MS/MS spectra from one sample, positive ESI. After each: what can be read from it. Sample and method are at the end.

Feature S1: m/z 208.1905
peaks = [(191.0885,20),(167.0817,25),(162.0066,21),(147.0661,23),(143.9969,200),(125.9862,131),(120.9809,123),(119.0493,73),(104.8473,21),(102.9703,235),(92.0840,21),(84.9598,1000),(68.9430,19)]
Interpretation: Ion formula probably C10H26NO3+. The call may need more than this one scan. Some main peaks are unassigned, so the spectrum may be mixed. RT = 8.8 min

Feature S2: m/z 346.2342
peaks = [(233.1495,213,"C10H21N2O4+"),(215.1391,99,"C10H19N2O3+"),(187.1451,419,"C9H19N2O2+"),(142.1228,221,"C8H16NO+"),(92.0851,87),(92.0798,108),(87.1003,62),(86.0967,1000,"C5H12N+"),(74.0604,292,"C3H8NO+"),(57.0699,45,"C4H9+")]
Interpretation: Tentatively Thr-Leu-Ile, CCC(C)C(NC(=O)C(CC(C)C)NC(=O)C(N)C(C)O)C(=O)O or a related isomer (C16H31N3O5, [M+H]+). Likely class: Polypeptides. RT = 8.5 min.
Structure candidates for C16H31N3O5 [M+H]+, most likely first: Thr-Ile-Ile, CCC(C)C(NC(=O)C(NC(=O)C(N)C(C)O)C(C)CC)C(=O)O (0.13); Thr-Ile-Leu, CCC(C)C(NC(=O)C(N)C(C)O)C(=O)NC(CC(C)C)C(=O)O (0.07); Thr-Leu-Ile, CCC(C)C(NC(=O)C(CC(C)C)NC(=O)C(N)C(C)O)C(=O)O (0.05); something else (0.75)

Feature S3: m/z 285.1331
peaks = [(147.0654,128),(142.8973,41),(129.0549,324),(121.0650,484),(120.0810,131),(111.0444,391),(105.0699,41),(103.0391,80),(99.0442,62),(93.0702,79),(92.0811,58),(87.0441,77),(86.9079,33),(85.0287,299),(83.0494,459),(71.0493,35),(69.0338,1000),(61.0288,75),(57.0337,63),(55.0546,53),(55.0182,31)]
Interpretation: Candidate ion formulas, none certain: C14H21O6+ (87% of fragment height). The first would be C14H20O6 as [M+H]+. Assuming C14H21O6+: peaks explained: 147.0654 C6H11O4+, 129.0549 C6H9O3+, 121.0650 C8H9O+, 111.0444 C6H7O2+, 105.0699 C8H9+, 103.0391 C4H7O3+, 99.0442 C5H7O2+, 93.0702 C7H9+, 87.0441 C4H7O2+, 85.0287 C4H5O2+, 83.0494 C5H7O+, 69.0338 C4H5O+, 61.0288 C2H5O2+, 57.0337 C3H5O+, 55.0546 C4H7+. RT = 8.5 min

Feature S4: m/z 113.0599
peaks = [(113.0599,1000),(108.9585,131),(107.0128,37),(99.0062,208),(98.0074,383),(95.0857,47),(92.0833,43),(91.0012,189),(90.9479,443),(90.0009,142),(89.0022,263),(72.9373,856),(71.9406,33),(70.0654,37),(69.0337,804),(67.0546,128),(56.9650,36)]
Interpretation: Composition C6H9O2+; not identified further. Some main peaks are unassigned, so the spectrum may be mixed. RT = 8.7 min

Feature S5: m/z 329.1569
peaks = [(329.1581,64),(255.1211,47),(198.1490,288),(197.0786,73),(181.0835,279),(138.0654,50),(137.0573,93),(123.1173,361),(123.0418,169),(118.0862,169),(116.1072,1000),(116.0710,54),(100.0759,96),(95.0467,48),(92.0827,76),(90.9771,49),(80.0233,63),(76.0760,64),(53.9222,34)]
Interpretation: Unknown. RT = 8.7 min

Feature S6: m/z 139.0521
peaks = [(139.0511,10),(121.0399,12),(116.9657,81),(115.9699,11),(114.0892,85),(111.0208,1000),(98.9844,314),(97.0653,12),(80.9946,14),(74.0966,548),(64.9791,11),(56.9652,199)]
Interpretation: Ion formula probably C4H12O3P+. Possibly formed in the source. Some main peaks are unassigned, so the spectrum may be mixed. RT = 8.7 min

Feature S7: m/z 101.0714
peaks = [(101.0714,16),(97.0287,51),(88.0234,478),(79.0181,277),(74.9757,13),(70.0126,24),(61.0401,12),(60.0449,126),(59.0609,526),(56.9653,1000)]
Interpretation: Ion formula probably C4H9N2O+. The call may need more than this one scan. Some main peaks are unassigned, so the spectrum may be mixed. RT = 8.7 min

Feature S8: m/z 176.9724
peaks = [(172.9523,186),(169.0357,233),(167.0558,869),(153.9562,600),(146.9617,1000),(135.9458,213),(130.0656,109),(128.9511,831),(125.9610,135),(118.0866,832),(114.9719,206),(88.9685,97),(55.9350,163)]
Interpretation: Likely inorganic or metal-containing ion. RT = 8.7 min

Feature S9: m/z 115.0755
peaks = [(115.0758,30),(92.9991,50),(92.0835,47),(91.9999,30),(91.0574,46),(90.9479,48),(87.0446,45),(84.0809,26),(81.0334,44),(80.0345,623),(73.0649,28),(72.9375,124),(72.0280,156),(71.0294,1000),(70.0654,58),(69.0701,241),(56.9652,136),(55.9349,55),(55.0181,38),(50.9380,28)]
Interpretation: Ion C6H11O2+, likely [M+H]+ of C6H10O2; structure open. Some main peaks are unassigned, so the spectrum may be mixed. RT = 8.4 min

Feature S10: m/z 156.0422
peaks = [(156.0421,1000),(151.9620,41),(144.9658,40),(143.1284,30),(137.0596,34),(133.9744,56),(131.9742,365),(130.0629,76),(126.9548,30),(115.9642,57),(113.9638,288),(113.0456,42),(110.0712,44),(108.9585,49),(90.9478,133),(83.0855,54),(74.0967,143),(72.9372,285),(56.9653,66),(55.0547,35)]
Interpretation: Unknown. RT = 8.6 min

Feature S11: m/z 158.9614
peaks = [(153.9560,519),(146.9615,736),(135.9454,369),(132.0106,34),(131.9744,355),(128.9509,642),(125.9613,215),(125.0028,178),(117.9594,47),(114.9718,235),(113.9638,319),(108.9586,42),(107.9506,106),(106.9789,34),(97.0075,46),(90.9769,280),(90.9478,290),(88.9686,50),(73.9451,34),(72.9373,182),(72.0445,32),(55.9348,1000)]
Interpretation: Likely inorganic or metal-containing ion. RT = 8.6 min

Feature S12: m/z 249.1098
peaks = [(249.1109,586,"C12H18NaO4+ precursor"),(226.9543,223),(191.0679,1000,"C9H12NaO3+ (loss of C3H6O)"),(92.0819,44),(58.0656,270)]
Interpretation: Ion formula probably C12H18NaO4+. RT = 8.7 min

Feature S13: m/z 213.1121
peaks = [(213.1122,102,"C11H17O4+ precursor"),(177.0918,98,"C11H13O2+ (loss of 2 H2O)"),(153.0916,333,"C9H13O2+ (loss of C2H4O2)"),(137.0962,79,"C9H13O+ (loss of C2H4O3)"),(137.0603,115,"C8H9O2+ (loss of C3H8O2)"),(135.0810,71,"C9H11O+ (loss of C2H6O3)"),(109.0651,1000,"C7H9O+"),(108.0889,73),(107.0854,524,"C8H11+"),(95.0495,79,"C6H7O+"),(93.0701,249,"C7H9+"),(92.0805,82),(88.0761,75),(86.0967,98),(78.0401,69),(51.9188,61)]
Interpretation: Ion C11H17O4+, likely [M+H]+ of C11H16O4; structure open. RT = 8.6 min

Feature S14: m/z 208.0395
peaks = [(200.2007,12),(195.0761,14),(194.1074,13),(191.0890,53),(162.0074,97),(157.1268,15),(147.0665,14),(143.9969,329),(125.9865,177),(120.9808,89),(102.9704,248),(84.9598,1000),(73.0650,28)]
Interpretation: Reads as calcium adduct ion (CaC7H10N3O2+). RT = 8.5 min

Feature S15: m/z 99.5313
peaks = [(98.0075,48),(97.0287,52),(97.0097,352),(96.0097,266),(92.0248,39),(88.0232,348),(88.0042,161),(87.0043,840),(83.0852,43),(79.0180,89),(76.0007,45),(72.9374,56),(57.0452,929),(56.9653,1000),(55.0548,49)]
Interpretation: No confident match or formula. RT = 8.6 min

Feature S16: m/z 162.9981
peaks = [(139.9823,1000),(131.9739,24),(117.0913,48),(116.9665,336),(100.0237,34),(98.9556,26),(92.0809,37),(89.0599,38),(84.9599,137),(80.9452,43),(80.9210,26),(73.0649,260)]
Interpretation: Likely inorganic or metal-containing ion. RT = 8.5 min

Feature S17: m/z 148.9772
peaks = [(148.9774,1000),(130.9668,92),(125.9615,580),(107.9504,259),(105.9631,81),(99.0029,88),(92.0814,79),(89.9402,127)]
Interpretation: Likely inorganic or metal-containing ion. RT = 8.5 min

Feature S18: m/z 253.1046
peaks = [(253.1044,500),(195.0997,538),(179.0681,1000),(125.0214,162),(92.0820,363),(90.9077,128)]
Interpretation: No annotation. RT = 8.5 min

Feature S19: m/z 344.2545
peaks = [(185.1649,222,"C10H21N2O+"),(181.8680,42),(175.1193,58),(159.0919,64,"C10H11N2+"),(92.0812,83),(89.0598,50),(86.0966,1000,"C5H12N+"),(72.0810,227,"C4H10N+"),(70.0654,51,"C4H8N+")]
Interpretation: Tentatively Val-Leu-Ile, CCC(C)C(NC(=O)C(CC(C)C)NC(=O)C(N)C(C)C)C(=O)O or a related isomer (C17H33N3O4, [M+H]+). Likely class: Polypeptides. RT = 8.6 min.
Structure candidates for C17H33N3O4 [M+H]+, most likely first: Val-Ile-Ile, CCC(C)C(NC(=O)C(NC(=O)C(N)C(C)C)C(C)CC)C(=O)O (0.06); Val-Ile-Leu, CCC(C)C(NC(=O)C(N)C(C)C)C(=O)NC(CC(C)C)C(=O)O (0.04); Val-Leu-Ile, CCC(C)C(NC(=O)C(CC(C)C)NC(=O)C(N)C(C)C)C(=O)O (0.03); something else (0.87)

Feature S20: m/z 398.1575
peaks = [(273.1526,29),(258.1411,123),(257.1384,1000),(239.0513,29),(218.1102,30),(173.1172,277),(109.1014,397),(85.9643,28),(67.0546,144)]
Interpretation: Neutral losses: C2H8NO4P to 257.1384. RT = 8.8 min

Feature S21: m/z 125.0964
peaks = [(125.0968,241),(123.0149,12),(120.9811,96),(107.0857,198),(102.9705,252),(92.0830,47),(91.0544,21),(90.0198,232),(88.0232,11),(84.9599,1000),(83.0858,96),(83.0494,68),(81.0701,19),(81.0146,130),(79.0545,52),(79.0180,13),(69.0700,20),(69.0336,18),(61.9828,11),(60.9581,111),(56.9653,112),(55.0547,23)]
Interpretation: Ion C8H13O+, likely [M+H]+ of C8H12O; structure open. Some main peaks are unassigned, so the spectrum may be mixed. RT = 8.8 min

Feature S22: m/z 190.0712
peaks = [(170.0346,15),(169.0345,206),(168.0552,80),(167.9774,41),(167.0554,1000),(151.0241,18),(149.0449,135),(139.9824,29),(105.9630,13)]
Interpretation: Likely siloxane background ion. RT = 8.6 min

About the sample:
Method: positive mode, data-dependent MS2, Q Exactive
Run type: pooled QC
Data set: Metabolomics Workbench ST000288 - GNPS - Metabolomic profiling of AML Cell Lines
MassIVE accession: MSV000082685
